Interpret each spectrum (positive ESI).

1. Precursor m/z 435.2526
255.0650 = 100 (C15H11O4+) / 195.0288 = 54 / 311.1275 = 47 (C19H19O4+) / 379.1902 = 17 (C24H27O4+) / 177.0182 = 11 (C9H5O4+)
ID: C28H35O4+; most likely C28H34O4 as [M+H]+. No structure assigned. Class: Benzene and substituted derivatives. (p = 0.72). RT = 8.8 min

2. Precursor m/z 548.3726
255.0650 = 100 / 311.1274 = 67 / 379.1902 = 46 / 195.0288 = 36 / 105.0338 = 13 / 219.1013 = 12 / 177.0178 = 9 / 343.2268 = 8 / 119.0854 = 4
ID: Ranked ion formulas (unconfirmed): C35H50NO4+ 0.63. If C35H50NO4+: peaks explained: 379.1902 C24H27O4+, 343.2268 C22H31O3+, 311.1274 C19H19O4+, 255.0650 C15H11O4+, 219.1013 C13H15O3+, 177.0178 C9H5O4+, 119.0854 C9H11+, 105.0338 C7H5O+. RT = 8.8 min

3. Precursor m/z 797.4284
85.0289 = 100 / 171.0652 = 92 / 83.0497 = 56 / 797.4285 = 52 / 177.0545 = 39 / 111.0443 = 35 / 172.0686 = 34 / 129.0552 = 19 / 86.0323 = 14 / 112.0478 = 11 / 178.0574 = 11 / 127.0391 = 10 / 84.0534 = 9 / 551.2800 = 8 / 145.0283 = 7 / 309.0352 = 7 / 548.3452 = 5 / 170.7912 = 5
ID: By mass alone: 171.0652 C8H11O4+, 129.0552 C6H9O3+, 127.0391 C6H7O3+, 111.0443 C6H7O2+, 85.0289 C4H5O2+, 83.0497 C5H7O+. RT = 4.7 min

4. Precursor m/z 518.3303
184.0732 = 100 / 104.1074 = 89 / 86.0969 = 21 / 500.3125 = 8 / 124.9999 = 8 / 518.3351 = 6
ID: By mass alone: 104.1074 C5H14NO+, 86.0969 C5H12N+. Often a marker: 104.1074 (choline); isomers are possible. RT = 5.2 min

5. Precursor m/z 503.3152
255.0649 = 100 (C15H11O4+) / 311.1273 = 48 (C19H19O4+) / 195.0287 = 45 / 379.1900 = 34 (C24H27O4+) / 105.0338 = 16 (C7H5O+) / 219.1013 = 14 (C13H15O3+) / 177.0180 = 12 (C9H5O4+) / 343.2264 = 5 (C22H31O3+)
ID: Ion formula probably C33H43O4+. (p = 0.83). RT = 8.8 min

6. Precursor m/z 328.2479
275.2006 = 100 (C18H27O2+) / 107.0858 = 61 (C8H11+) / 93.0704 = 60 (C7H9+) / 79.0549 = 42 (C6H7+) / 133.1013 = 41 (C10H13+) / 81.0704 = 39 (C6H9+) / 109.1016 = 38 (C8H13+) / 105.0702 = 37 (C8H9+) / 95.0860 = 36 (C7H11+) / 125.0965 = 36 (C8H13O+) / 119.0857 = 35 (C9H11+) / 189.1123 = 34 (C9H17O4+) / 97.1016 = 34 (C7H13+) / 91.0548 = 34 (C7H7+) / 121.1014 = 34 (C9H13+) / 159.1168 = 25 (C12H15+) / 145.1013 = 25 (C11H13+) / 147.1167 = 24 (C11H15+) / 149.0961 = 21 (C10H13O+) / 135.1170 = 19 (C10H15+) / 137.0969 = 18 (C9H13O+) / 131.0862 = 18 (C10H11+) / 83.0864 = 17 (C6H11+) / 95.0499 = 17 (C6H7O+) / 171.1021 = 16 (C9H15O3+) / 173.1180 = 15 (C9H17O3+) / 257.1914 = 14 / 293.2127 = 13
ID: C18H34NO4+; most likely C18H30O4 as [M+NH4]+. No structure assigned. (p = 0.86). RT = 5.1 min

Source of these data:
Source: Stachytarpheta cayennensis
Mass spectrometer: Q Exactive
Method: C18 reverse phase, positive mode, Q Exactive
Extract: methanol-water (4:1)
Material: plant
Latitude and longitude as deposited: 21.63 N, 158.05 W
Data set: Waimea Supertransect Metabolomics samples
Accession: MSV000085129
